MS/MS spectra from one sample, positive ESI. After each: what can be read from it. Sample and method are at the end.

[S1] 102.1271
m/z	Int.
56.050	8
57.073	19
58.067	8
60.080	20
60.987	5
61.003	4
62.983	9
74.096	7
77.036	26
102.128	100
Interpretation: Composition C6H16N+; not identified further. It comes off at 25 s.

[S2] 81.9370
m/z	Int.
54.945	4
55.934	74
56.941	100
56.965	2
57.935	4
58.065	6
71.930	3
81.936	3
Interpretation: Reads as inorganic or metal-containing ion. It comes off at 27 s.

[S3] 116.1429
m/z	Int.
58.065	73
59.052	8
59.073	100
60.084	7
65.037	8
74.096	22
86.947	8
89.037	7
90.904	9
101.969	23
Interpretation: Composition C7H18N+; not identified further. Likely class: Organonitrogen compounds. This scan alone may not settle the call. It comes off at 31 s.
Annotated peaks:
- 58.065 C3H8N+ loss of C4H10
- 74.096 C4H12N+ loss of C3H6

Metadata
Species: Antarctic bacteria
Instrument: Agilent QTOF
Treatment: sodium nitroprusside (SNP)
Study: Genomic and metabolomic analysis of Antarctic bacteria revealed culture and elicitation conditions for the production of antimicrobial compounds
